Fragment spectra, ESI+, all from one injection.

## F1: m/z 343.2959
120.0152:6 155.1030:5 173.0991:4 174.1417:5 240.2334:100[C15H30NO+ (loss of C4H9NO2)] 241.2373:26 242.2428:12 250.1219:5 309.2081:6 343.2956:18[precursor]
Annotation: Ion formula C19H39N2O3+; adduct and structure open. Likely class: Carboxylic acids and derivatives. This scan alone may not settle the call. (p = 0.98). Retention 288 s.

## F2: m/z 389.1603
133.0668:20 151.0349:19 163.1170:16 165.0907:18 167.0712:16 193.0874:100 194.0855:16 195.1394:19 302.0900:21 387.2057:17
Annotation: Ion formula C21H25O7+; adduct and structure open. This scan alone may not settle the call. Retention 288 s.

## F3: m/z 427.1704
115.0539:36[C9H7+] 176.0437:28[C8H9NaO3+•] 197.0771:29[C8H14NaO4+] 202.0650:27 216.0779:26[C13H12O3+•] 331.1248:24 347.2708:22 351.1456:28[C18H23O7+ (loss of C4H5Na)] 425.2493:24 427.1717:100[precursor]
Annotation: Best ion formula, uncertain: C22H28NaO7+. This scan alone may not settle the call. (p = 0.72). Retention 291 s.
Candidates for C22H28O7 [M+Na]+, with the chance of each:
  C=CCc1cc(OC)c(OC(C)C(O)c2cc(OC)c(O)c(OC)c2)c(OC)c1 (0.09)
  C=CCc1cc(OC)c(OC(C)C(O)c2cc(O)c(OC)c(OC)c2)c(OC)c1 (0.07)
  something else (0.84)

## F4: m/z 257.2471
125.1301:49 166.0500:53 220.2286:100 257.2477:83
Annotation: Best ion formula, uncertain: C16H33O2+. This scan alone may not settle the call. Some main peaks are unassigned, so the spectrum may be mixed. Retention 291 s.

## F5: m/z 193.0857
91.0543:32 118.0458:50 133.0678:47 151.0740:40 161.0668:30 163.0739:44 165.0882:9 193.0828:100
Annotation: Precursor loses CH2O to 163.0739, C2H2O to 151.0740. Low-mass fragments fit 91.0543 C7H7+. Possible markers: 91.0543 (benzyl or tropylium). No confident formula. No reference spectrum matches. Retention 291 s.

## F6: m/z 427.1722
85.0629:6 99.0536:7 105.0723:7 119.0886:7 129.0882:6 147.0665:6 201.0527:10[C10H10NaO3+] 216.0776:48[C13H12O3+•] 217.0802:11 427.1747:100[precursor]
Annotation: Ion C22H28NaO7+, likely [M+Na]+ of C22H28O7; structure open. This scan alone may not settle the call. (p = 0.71). Retention 294 s.
Candidates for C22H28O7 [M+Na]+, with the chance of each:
  C=CCc1cc(OC)c(OC(C)C(O)c2cc(OC)c(O)c(OC)c2)c(OC)c1 (0.11)
  C=CCc1cc(OC)c(OC(C)C(O)c2cc(O)c(OC)c(OC)c2)c(OC)c1 (0.08)
  something else (0.81)

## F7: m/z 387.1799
105.0692:11[C8H9+] 118.0414:12[C8H6O+•] 124.0515:11[C7H8O2+•] 133.0627:11 151.0757:12[C9H11O2+] 165.0919:31[C10H13O2+] 177.0923:12 181.0910:15 193.0856:100[C11H13O3+ (loss of C11H14O3)] 321.2971:14
Annotation: Ion formula C22H27O6+; adduct and structure open. (p = 0.95). Retention 296 s.
Candidates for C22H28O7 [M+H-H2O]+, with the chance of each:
  C=CCc1cc(OC)c(OC(C)C(O)c2cc(OC)c(O)c(OC)c2)c(OC)c1 (0.29)
  C=CCc1cc(OC)c(OC(C)C(O)c2cc(O)c(OC)c(OC)c2)c(OC)c1 (0.05)
  something else (0.66)

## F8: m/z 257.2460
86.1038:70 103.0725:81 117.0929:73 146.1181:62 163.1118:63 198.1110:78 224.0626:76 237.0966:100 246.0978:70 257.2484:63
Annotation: Best ion formula, uncertain: C16H33O2+. This scan alone may not settle the call. Some main peaks are unassigned, so the spectrum may be mixed. Retention 296 s.

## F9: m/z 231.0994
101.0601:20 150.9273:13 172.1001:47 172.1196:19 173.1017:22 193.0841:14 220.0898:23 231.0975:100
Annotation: Best ion formula, uncertain: C12H16NaO3+. Another ion of the same compound would help confirm this. Retention 297 s.

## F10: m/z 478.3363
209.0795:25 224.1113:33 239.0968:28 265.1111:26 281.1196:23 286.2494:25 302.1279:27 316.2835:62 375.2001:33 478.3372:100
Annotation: Precursor loses C6H10O5 to 316.2835. Formula candidates: C28H48NO3S+, score 0.13. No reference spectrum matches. Retention 297 s.

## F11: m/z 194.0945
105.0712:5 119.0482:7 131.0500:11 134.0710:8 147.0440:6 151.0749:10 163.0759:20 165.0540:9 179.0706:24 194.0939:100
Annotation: Probably not a sample metabolite as such: calcium adduct ion, CaC5H18N2O3+. (p = 0.54). Retention 298 s.

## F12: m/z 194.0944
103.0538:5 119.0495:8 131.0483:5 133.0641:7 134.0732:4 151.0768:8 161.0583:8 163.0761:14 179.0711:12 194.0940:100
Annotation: Probably not a sample metabolite as such: calcium adduct ion, CaC5H18N2O3+. (p = 0.54). Retention 299 s.

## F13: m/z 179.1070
131.0473:29 136.0486:12 138.0680:74[C8H10O2+•] 149.0584:14 150.0957:10 151.0751:40[C9H11O2+ (loss of C2H4)] 164.0839:100[C10H12O2+•] 165.0862:17 167.0790:12 179.1073:72[precursor]
Annotation: Ion C11H15O2+, likely [M+H]+ of C11H14O2; structure open. This scan alone may not settle the call. (p = 0.93). Retention 300 s.
Candidates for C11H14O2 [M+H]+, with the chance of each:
  Methyl eugenol, C=CCc1ccc(OC)c(OC)c1 (0.41)
  2-Allyl-1,4-dimethoxybenzene, C=CCc1cc(OC)ccc1OC (0.05)
  3-methyleugenol, C=CCc1ccc(O)c(OC)c1C (0.04)
  something else (0.50)

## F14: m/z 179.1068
119.0511:14 123.0403:19 132.0570:25[C9H8O+•] 138.0677:75[C8H10O2+•] 139.0745:22[C8H11O2+ (loss of C3H4)] 149.0605:21[C9H9O2+ (loss of C2H6)] 151.0734:13 164.0834:98[C10H12O2+•] 165.0838:14 179.1070:100[precursor]
Annotation: Ion C11H15O2+, likely [M+H]+ of C11H14O2; structure open. This scan alone may not settle the call. (p = 0.93). Retention 301 s.
Candidates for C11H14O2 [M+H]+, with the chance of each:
  Methyl eugenol, C=CCc1ccc(OC)c(OC)c1 (0.41)
  2-Allyl-1,4-dimethoxybenzene, C=CCc1cc(OC)ccc1OC (0.05)
  3-methyleugenol, C=CCc1ccc(O)c(OC)c1C (0.04)
  something else (0.50)

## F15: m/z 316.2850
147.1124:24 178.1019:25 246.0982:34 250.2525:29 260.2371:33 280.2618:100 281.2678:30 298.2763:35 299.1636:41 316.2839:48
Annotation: Ion formula C18H38NO3+; adduct and structure open. Some main peaks are unassigned, so the spectrum may be mixed. Retention 301 s.

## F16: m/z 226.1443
113.0518:7 141.0515:9 168.0769:37 169.0797:13 177.0896:8 178.0966:8 194.0900:15 209.1167:100[C12H17O3+ (loss of NH3)] 210.1238:17[C12H18O3+•] 211.1199:7
Annotation: Ion formula C12H20NO3+; adduct and structure open. This scan alone may not settle the call. (p = 0.96). Retention 301 s.

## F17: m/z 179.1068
121.0688:19 132.0550:9 138.0672:100[C8H10O2+•] 139.0732:11 147.0810:16[C10H11O+ (loss of CH4O)] 149.0602:13[C9H9O2+ (loss of C2H6)] 151.0742:12 164.0827:93[C10H12O2+•] 165.0855:28 179.1063:81[precursor]
Annotation: Ion C11H15O2+, likely [M+H]+ of C11H14O2; structure open. This scan alone may not settle the call. (p = 0.84). Retention 302 s.
Candidates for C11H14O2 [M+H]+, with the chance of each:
  Methyl eugenol, C=CCc1ccc(OC)c(OC)c1 (0.21)
  2-cyclopropyl-1,3-dimethoxybenzene, COc1cccc(OC)c1C1CC1 (0.07)
  3-(3,5-dimethoxyphenyl)-1-propene, C=CCc1cc(OC)cc(OC)c1 (0.06)
  3-methyleugenol, C=CCc1ccc(O)c(OC)c1C (0.04)
  something else (0.62)

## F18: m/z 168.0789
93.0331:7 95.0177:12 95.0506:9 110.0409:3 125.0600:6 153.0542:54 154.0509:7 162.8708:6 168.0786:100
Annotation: Formula candidates: C5H15NO3P+, score 0.20. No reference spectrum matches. Retention 302 s.

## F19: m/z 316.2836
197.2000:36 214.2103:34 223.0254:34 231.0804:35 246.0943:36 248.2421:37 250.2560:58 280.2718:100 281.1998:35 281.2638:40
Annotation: Best ion formula, uncertain: C18H38NO3+. This scan alone may not settle the call. Some main peaks are unassigned, so the spectrum may be mixed. Retention 303 s.

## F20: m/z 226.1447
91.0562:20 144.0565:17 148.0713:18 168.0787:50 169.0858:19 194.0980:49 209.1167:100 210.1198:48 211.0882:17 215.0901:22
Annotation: Ion formula C12H20NO3+; adduct and structure open. Some main peaks are unassigned, so the spectrum may be mixed. Retention 304 s.

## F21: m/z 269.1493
99.0913:11[C5H11N2+ (loss of C8H10O4)] 168.0798:24[C12H10N+ (loss of CH11NO4)] 194.0988:14 209.1168:100[C12H17O3+ (loss of CH4N2O)] 210.1208:25 215.0618:17 231.0804:15 237.0877:12 246.0998:46 253.2000:10
Annotation: Best ion formula, uncertain: C13H21N2O4+. (p = 0.54). Retention 306 s.

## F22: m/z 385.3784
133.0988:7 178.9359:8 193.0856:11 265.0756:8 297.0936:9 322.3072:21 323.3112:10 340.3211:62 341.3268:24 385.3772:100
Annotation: Precursor loses C2H7N to 340.3211. No confident formula. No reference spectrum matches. Retention 306 s.

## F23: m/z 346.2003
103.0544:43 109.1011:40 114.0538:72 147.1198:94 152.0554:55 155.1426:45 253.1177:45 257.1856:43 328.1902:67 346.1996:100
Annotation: Precursor loses H2O to 328.1902. Low-mass fragments fit 109.1011 C8H13+, 103.0544 C8H7+. No confident formula. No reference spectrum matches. Retention 307 s.

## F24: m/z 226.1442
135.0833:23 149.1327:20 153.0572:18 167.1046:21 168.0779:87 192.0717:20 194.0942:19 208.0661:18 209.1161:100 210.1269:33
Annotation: Ion formula C12H20NO3+; adduct and structure open. Retention 307 s.

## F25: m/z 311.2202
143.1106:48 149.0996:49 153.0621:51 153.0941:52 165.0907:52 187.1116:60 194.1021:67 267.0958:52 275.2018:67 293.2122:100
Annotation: Best ion formula, uncertain: C18H31O4+. This scan alone may not settle the call. Some main peaks are unassigned, so the spectrum may be mixed. Retention 308 s.

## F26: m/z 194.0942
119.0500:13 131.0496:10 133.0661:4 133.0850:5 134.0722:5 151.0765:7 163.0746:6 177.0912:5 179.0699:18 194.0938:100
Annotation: Precursor loses C2H4O2 to 134.0722. No confident formula. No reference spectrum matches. Retention 309 s.

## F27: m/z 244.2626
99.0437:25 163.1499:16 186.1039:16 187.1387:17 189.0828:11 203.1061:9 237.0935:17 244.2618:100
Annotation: Best ion formula, uncertain: C15H34NO+. This scan alone may not settle the call. Retention 310 s.

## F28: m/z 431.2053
133.0656:100[C9H9O+] 134.0690:9 147.0657:7[C6H11O4+] 209.1174:15[C12H17O3+] 279.1227:8[C15H19O5+ (loss of C9H12O2)] 280.1258:7 297.1332:78[C15H21O6+ (loss of C9H10O)] 298.1333:8 335.2580:6 429.2120:7
Annotation: Best ion formula, uncertain: C24H31O7+. This scan alone may not settle the call. (p = 0.69). Retention 311 s.

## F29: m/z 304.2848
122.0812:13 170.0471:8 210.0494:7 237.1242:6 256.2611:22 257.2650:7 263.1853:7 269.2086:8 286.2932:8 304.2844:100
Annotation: Best ion formula, uncertain: C17H38NO3+. Retention 311 s.

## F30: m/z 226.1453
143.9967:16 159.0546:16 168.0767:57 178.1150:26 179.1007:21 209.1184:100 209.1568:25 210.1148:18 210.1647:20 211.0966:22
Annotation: Ion formula C12H20NO3+; adduct and structure open. This scan alone may not settle the call. Retention 311 s.

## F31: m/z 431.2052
99.0457:9 119.0870:8 129.0546:12[C6H9O3+] 133.0656:100[C9H9O+] 151.0739:15 168.0790:9 209.1177:23[C12H17O3+] 210.1214:8 279.1231:11[C15H19O5+ (loss of C9H12O2)] 297.1346:38[C15H21O6+ (loss of C9H10O)]
Annotation: Best ion formula, uncertain: C24H31O7+. This scan alone may not settle the call. (p = 0.71). Retention 312 s.

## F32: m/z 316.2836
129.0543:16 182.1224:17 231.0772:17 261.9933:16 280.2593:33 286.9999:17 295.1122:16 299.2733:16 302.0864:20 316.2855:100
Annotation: Best ion formula, uncertain: C18H38NO3+. This scan alone may not settle the call. Some main peaks are unassigned, so the spectrum may be mixed. Retention 312 s.

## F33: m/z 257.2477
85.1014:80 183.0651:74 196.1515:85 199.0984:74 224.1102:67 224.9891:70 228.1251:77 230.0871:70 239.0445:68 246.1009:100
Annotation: Best ion formula, uncertain: C16H33O2+. Some main peaks are unassigned, so the spectrum may be mixed. Retention 312 s.

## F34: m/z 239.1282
165.0895:7 177.0532:8 183.0671:9 195.0653:7[C10H11O4+ (loss of C3H8)] 198.0888:34[C10H14O4+•] 208.1102:11[C12H16O3+•] 209.0807:18[C11H13O4+ (loss of C2H6)] 224.1049:53[C12H16O4+•] 225.1089:9 239.1272:100[precursor]
Annotation: Tentatively Allyltetramethoxybenzene, C=CCc1cc(OC)c(OC)c(OC)c1OC (C13H18O4, [M+H]+). (p = 0.62). Retention 313 s.
Candidates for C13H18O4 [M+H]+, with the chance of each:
  Allyltetramethoxybenzene, C=CCc1cc(OC)c(OC)c(OC)c1OC (0.62)
  C=CCc1c(OC)cc(OC)c(OC)c1OC (in silico) (0.03)
  something else (0.35)

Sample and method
Organism: Homo sapiens
Instrument: maXis
Preparation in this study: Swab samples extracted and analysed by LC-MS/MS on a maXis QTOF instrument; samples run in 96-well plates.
Material: skin of right hand
Study: Amazon skin and environmental samples
Accession: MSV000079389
